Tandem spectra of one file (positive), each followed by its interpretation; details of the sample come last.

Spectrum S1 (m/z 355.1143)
149.0599 (6, C9H9O2+), 161.0601 (7, C10H9O2+), 173.0591 (6, C11H9O2+), 175.0397 (7, C10H7O3+), 175.0749 (7, C11H11O2+), 177.0541 (8, C10H9O3+), 201.0545 (8, C12H9O3+), 203.0338 (9, C11H7O4+), 205.0492 (7, C11H9O4+), 208.1085 (13, C12H16O3+•), 217.0496 (12, C12H9O4+), 219.0651 (7, C12H11O4+), 227.0699 (6, C14H11O3+), 229.0509 (8, C13H9O4+), 245.0443 (18, C13H9O5+), 247.0607 (6, C13H11O5+), 247.1084 (7, C13H15N2O3+), 263.0554 (14, C13H11O6+ (C2H8N2O2 lost)), 273.0400 (13, C14H9O6+ (CH10N2O2 lost)), 273.0814 (7), 275.1031 (8, C14H15N2O4+ (CH4O4 lost)), 291.0490 (22, C14H11O7+ (CH8N2O lost)), 291.0940 (15, C11H17NO8+•), 292.0829 (8, C14H14NO6+ (CH5NO2 lost)), 293.1143 (11, C14H17N2O5+ (CH2O3 lost)), 301.0375 (6), 309.0632 (15), 309.1071 (11, C14H17N2O6+ (CH2O2 lost)), 319.0461 (21), 319.0908 (26, C15H15N2O6+ (2 H2O lost)), 320.0776 (14, C15H14NO7+ (H2O + NH3 lost)), 337.0576 (31), 337.1031 (72, C15H17N2O7+ (H2O lost)), 337.1416 (12), 338.0897 (13), 355.1143 (100, C15H19N2O8+ (precursor))
Call: Likely formula C15H18N2O8 ([M+H]+, ion C15H19N2O8+). tR 137 s.

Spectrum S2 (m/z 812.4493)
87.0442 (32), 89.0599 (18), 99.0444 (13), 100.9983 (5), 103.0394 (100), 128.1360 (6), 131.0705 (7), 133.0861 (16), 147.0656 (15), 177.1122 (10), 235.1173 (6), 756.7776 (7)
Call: Small ions: 103.0394 C4H7O3+, 99.0444 C5H7O2+, 89.0599 C4H9O2+, 87.0442 C4H7O2+. Often a marker: 89.0599 (polyethylene glycol unit); isomers are possible. tR 240 s.

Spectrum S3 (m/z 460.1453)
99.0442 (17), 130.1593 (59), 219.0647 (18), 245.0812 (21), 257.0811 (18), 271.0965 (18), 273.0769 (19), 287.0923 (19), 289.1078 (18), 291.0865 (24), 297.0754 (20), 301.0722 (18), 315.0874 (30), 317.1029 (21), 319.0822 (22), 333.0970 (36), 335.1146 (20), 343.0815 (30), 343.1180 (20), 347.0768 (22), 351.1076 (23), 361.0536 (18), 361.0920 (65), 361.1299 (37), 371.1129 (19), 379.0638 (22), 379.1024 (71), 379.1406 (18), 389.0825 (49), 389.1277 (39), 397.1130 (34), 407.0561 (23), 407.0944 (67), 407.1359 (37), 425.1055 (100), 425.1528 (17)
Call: Small ions: 130.1593 C8H20N+. tR 175 s.

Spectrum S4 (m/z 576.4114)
57.0701 (38, C4H9+), 80.0427 (4), 83.9590 (4), 87.0443 (7, C4H7O2+), 89.0599 (100, C4H9O2+), 121.0650 (24, C8H9O+), 131.0702 (6, C6H11O3+), 133.0858 (61, C6H13O3+), 136.0453 (5), 147.0804 (12, C10H11O+), 165.0909 (19, C10H13O2+), 167.1070 (5, C10H15O2+), 177.1124 (25, C8H17O4+), 179.9899 (5), 230.2059 (5), 233.1909 (21, C16H25O+), 277.2158 (34, C18H29O2+), 284.7664 (5), 342.1327 (5), 447.2580 (14, C22H39O9+), 453.3243 (5), 559.3813 (32, C30H55O9+ (NH3 lost)), 576.4119 (12, C30H58NO9+ (precursor))
Call: Tentatively Anapoe-X-114, CC(C)(C)CC(C)(C)c1ccc(OCCOCCOCCOCCOCCOCCOCCOCCO)cc1 (C30H54O9, [M+NH4]+). tR 742 s.
Ranked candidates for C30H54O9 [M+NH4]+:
- Anapoe-X-114, CC(C)(C)CC(C)(C)c1ccc(OCCOCCOCCOCCOCCOCCOCCOCCO)cc1 (53%)
- CCCCCCCCc1ccc(OCCOCCOCCOCCOCCOCCOCCOCCO)cc1 (11%)
- none of these (36%)

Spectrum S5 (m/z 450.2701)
55.0544 (7, C4H7+), 59.0493 (10, C3H7O+), 74.0965 (47), 81.0699 (5, C6H9+), 83.0491 (7, C5H7O+), 83.0856 (8, C6H11+), 95.0857 (7, C7H11+), 97.0651 (28, C6H9O+), 97.1015 (19, C7H13+), 99.0444 (28, C5H7O2+), 99.0807 (5, C6H11O+), 101.0603 (13, C5H9O2+), 107.0857 (10, C8H11+), 109.0653 (8, C7H9O+), 109.1013 (5, C8H13+), 111.0444 (6, C6H7O2+), 111.0806 (8, C7H11O+), 113.0600 (10, C6H9O2+), 115.0755 (9, C6H11O2+), 119.0493 (17, C8H7O+), 121.1016 (7, C9H13+), 123.0804 (13, C8H11O+), 125.0599 (7, C7H9O2+), 125.0962 (41, C8H13O+), 130.1591 (35), 135.0806 (6, C9H11O+), 139.0755 (5, C8H11O2+), 153.0911 (5, C9H13O2+), 157.0860 (8, C8H13O3+), 169.0861 (5, C9H13O3+), 171.1019 (8, C9H15O3+), 189.1121 (43, C9H17O4+), 227.1279 (100, C12H19O4+), 245.1385 (48, C12H21O5+), 397.2230 (25, C21H33O7+ (2 H2O + NH3 lost)), 415.2328 (65, C21H35O8+ (H2O + NH3 lost))
Call: Best ion formula, uncertain: C21H40NO9+. tR 331 s.

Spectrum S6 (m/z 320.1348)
97.0651 (12, C6H9O+), 109.0649 (13, C7H9O+), 111.0444 (12, C6H7O2+), 123.0805 (12, C8H11O+), 127.0391 (20, C6H7O3+), 141.0544 (35, C7H9O3+), 145.0499 (15, C6H9O4+), 151.0754 (15, C9H11O2+), 153.0548 (16, C8H9O3+), 155.0702 (12, C8H11O3+), 165.0908 (14, C10H13O2+), 167.0705 (14, C9H11O3+), 177.0907 (12, C11H13O2+), 179.0704 (20, C10H11O3+), 181.0860 (19, C10H13O3+), 185.0809 (34, C9H13O4+), 193.0857 (23, C11H13O3+), 197.0807 (20, C10H13O4+), 221.0817 (40, C12H13O4+ (CH9NO4 lost)), 221.1167 (12), 225.0764 (19, C11H13O5+ (C2H9NO3 lost)), 239.0558 (17, C11H11O6+ (C2H11NO2 lost)), 239.0919 (53, C12H15O5+ (CH7NO3 lost)), 239.1280 (12), 249.0759 (28, C13H13O5+ (H9NO3 lost)), 249.1129 (16), 257.0660 (25, C11H13O7+ (C2H9NO lost)), 257.1020 (30, C12H17O6+ (CH5NO2 lost)), 267.0867 (72, C13H15O6+ (2 H2O + NH3 lost)), 267.1224 (26), 285.0616 (22), 285.0970 (100, C13H17O7+ (H2O + NH3 lost)), 285.1327 (23), 303.0700 (12), 303.1069 (32, C13H19O8+ (NH3 lost)), 303.1438 (13)
Call: Likely formula C13H18O8 ([M+NH4]+, ion C13H22NO8+). tR 172 s.

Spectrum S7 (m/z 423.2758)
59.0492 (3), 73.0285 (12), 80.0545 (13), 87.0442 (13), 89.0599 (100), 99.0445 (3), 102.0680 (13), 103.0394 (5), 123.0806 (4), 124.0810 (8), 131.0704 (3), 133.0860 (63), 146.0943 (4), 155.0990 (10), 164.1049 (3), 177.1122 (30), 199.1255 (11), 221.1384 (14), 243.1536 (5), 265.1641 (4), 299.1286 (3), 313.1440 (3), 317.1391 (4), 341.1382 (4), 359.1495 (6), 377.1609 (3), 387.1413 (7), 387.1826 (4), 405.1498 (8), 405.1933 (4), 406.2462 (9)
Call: Small ions: 103.0394 C4H7O3+, 89.0599 C4H9O2+, 87.0442 C4H7O2+, 73.0285 C3H5O2+. Often a marker: 89.0599 (polyethylene glycol unit); isomers are possible. tR 235 s.

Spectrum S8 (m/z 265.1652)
59.0494 (100, C3H7O+), 101.0601 (7, C5H9O2+), 103.0757 (15, C5H11O2+), 117.0912 (5, C6H13O2+), 131.0703 (59, C6H11O3+), 177.0909 (4, C11H13O2+ (CH12O4 lost)), 182.9022 (6), 191.1063 (3), 201.0906 (3), 205.0861 (3), 205.1224 (5), 219.1018 (9), 219.1380 (4), 247.0968 (6), 247.1331 (6)
Call: Likely formula C12H24O6 ([M+H]+, ion C12H25O6+). tR 234 s.

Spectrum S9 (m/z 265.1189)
91.0546 (1, C7H7+), 111.0444 (1, C6H7O2+), 119.0856 (1, C9H11+), 133.0643 (1, C9H9O+), 135.0806 (2, C9H11O+), 145.0650 (2, C10H9O+), 147.0806 (2, C10H11O+), 149.0599 (2, C9H9O2+), 159.0803 (2, C11H11O+), 161.0597 (1, C10H9O2+), 163.0754 (1, C10H11O2+), 165.0545 (1, C9H9O3+), 173.0595 (2, C11H9O2+ (C2H8N2O2 lost)), 173.0962 (1, C12H13O+ (CH4N2O3 lost)), 175.0752 (2, C11H11O2+ (C2H6N2O2 lost)), 177.0540 (3, C10H9O3+ (C3H8N2O lost)), 177.0910 (2, C11H13O2+ (C2H4N2O2 lost)), 182.9022 (10), 191.0696 (3, C11H11O3+ (C2H6N2O lost)), 201.0539 (2, C12H9O3+ (CH8N2O lost)), 203.0813 (2, C11H11N2O2+ (C2H6O2 lost)), 203.1179 (5, C12H15N2O+ (CH2O3 lost)), 205.0861 (2, C12H13O3+ (CH4N2O lost)), 219.0657 (5, C12H11O4+ (CH6N2 lost)), 219.0799 (2), 219.1164 (3), 220.0975 (1, C12H14NO3+ (CH3NO lost)), 221.0936 (3), 221.1290 (3, C12H17N2O2+ (CO2 lost)), 229.0510 (1), 229.0989 (5), 237.0896 (3), 247.0709 (11), 247.1083 (26, C13H15N2O3+ (H2O lost)), 248.0917 (2, C13H14NO4+ (NH3 lost)), 265.1195 (100, C13H17N2O4+ (precursor))
Call: Likely formula C13H16N2O4 ([M+H]+, ion C13H17N2O4+). tR 152 s.

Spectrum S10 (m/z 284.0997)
137.0707 (5, C7H9N2O+), 152.0567 (100, C5H6N5O+), 192.0649 (3), 220.0599 (4), 238.0698 (5), 248.0533 (4), 266.0631 (8), 266.1022 (4), 267.0976 (3)
Call: [M+H]+ of C10H13N5O5; a weak lead is Guanosine, Nc1nc2c(ncn2C2OC(CO)C(O)C2O)c(=O)[nH]1 or something close to it. tR 134 s.
Ranked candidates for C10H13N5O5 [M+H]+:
- Guanosine, Nc1nc2c(ncn2C2OC(CO)C(O)C2O)c(=O)[nH]1 (16%)
- Crotonoside, Nc1nc(O)nc2c1ncn2C1OC(CO)C(O)C1O (8%)
- none of these (76%)

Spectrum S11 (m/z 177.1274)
54.0341 (6), 69.0334 (8, C4H5O+), 69.0699 (2, C5H9+), 74.0964 (4), 81.0700 (3, C6H9+ (C6H8O lost)), 83.0607 (2), 91.0544 (4, C7H7+ (C5H10O lost)), 93.0702 (13, C7H9+ (C5H8O lost)), 95.0495 (2), 95.0855 (5, C7H11+ (C5H6O lost)), 104.0167 (3), 105.0700 (5, C8H9+ (C4H8O lost)), 107.0858 (29, C8H11+ (C4H6O lost)), 117.0700 (4, C9H9+ (C3H8O lost)), 119.0857 (47, C9H11+ (C3H6O lost)), 121.0648 (4, C8H9O+ (C4H8 lost)), 121.1014 (33, C9H13+ (C3H4O lost)), 131.0855 (10, C10H11+ (C2H6O lost)), 133.0649 (2), 133.1008 (5, C10H13+ (C2H4O lost)), 135.0803 (10, C9H11O+ (C3H6 lost)), 135.1168 (24, C10H15+ (C2H2O lost)), 136.0868 (53), 144.0937 (4), 149.0232 (4), 149.0961 (13, C10H13O+ (C2H4 lost)), 149.1326 (20, C11H17+ (CO lost)), 159.0813 (6), 159.1168 (45, C12H15+ (H2O lost)), 177.1273 (100, C12H17O+ (precursor))
Call: The ion is C12H17O+. tR 313 s.

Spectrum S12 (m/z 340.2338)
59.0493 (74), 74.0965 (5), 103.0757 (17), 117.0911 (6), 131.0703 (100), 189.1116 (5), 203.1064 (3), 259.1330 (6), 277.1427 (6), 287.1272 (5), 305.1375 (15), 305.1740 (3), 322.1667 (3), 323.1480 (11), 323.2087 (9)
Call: Formula candidates: C15H34NO7+ 0.61. The first would be C15H30O7 as [M+NH4]+. Assuming C15H34NO7+: fragment formulas: 131.0703 C6H11O3+, 117.0911 C6H13O2+, 103.0757 C5H11O2+, 59.0493 C3H7O+. tR 263 s.

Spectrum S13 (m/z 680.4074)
59.0493 (7, C3H7O+), 73.0285 (99, C3H5O2+), 87.0442 (23, C4H7O2+), 89.0598 (100, C4H9O2+), 93.0701 (3), 95.0492 (4, C6H7O+), 97.8954 (3), 100.1122 (6), 103.0394 (15, C4H7O3+), 103.0761 (4), 107.0702 (4), 113.0599 (3), 117.0549 (23, C5H9O3+), 117.0913 (4), 131.0704 (4, C6H11O3+), 133.0860 (72, C6H13O3+), 161.0813 (5, C7H13O4+), 177.1121 (19, C8H17O4+), 201.0373 (4), 205.1068 (10, C9H17O5+), 209.1656 (4), 210.1495 (8, C12H20NO2+), 221.1391 (4, C10H21O5+), 337.4005 (3), 632.1799 (3), 680.4066 (6, C29H62NO16+ (precursor))
Call: Likely formula C29H58O16 ([M+NH4]+, ion C29H62NO16+). tR 243 s.
Ranked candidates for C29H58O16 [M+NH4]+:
- O=COCCOCCOCCOCCOCCOCCOCCOCCOCCOCCOCCOCCOCCOCCO (in silico) (18%)
- O=C(O)CCOCCOCCOCCOCCOCCOCCOCCOCCOCCOCCOCCOCCOCCO (7%)
- COC(=O)COCCOCCOCCOCCOCCOCCOCCOCCOCCOCCOCCOCCOCCO (4%)
- none of these (71%)

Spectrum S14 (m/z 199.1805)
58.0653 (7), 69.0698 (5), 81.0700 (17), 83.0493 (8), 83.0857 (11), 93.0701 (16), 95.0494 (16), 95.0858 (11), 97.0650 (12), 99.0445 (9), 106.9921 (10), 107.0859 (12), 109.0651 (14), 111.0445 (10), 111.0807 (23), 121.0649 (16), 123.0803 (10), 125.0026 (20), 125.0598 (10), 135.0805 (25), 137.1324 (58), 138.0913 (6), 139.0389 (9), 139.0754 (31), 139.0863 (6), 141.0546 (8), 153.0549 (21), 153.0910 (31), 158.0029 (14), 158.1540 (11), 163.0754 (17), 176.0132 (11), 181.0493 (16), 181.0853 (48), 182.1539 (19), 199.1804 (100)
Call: The ion is C11H23N2O+. tR 171 s.

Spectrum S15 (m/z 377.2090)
57.0701 (11, C4H9+), 69.0696 (1), 71.0856 (11, C5H11+), 74.0965 (1), 85.1014 (6, C6H13+), 89.0599 (23), 93.0699 (1), 95.0859 (1), 97.1014 (1), 107.0704 (2, C4H11O3+), 109.1015 (1, C8H13+), 123.0807 (1, C8H11O+), 130.0865 (1), 133.0860 (10), 149.0227 (1), 151.0971 (2, C6H15O4+), 177.1124 (2), 195.1227 (12), 204.0884 (1), 359.2569 (1), 377.2091 (100, C20H34KO4+ (precursor))
Call: Tentatively CC(C)(C)CC(C)(C)c1ccc(OCCOCCOCCO)cc1 (C20H34O4, [M+K]+). This ion alone may not settle the call. tR 504 s.

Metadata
Species named by the depositors: Cyanobacteria
Mass spectrometer: Q Exactive
Study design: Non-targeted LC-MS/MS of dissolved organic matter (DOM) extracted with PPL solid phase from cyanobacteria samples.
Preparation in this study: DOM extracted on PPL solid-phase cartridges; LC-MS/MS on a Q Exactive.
Material: dissolved organic matter PPL extract
Extract: PPL solid phase extraction
Project: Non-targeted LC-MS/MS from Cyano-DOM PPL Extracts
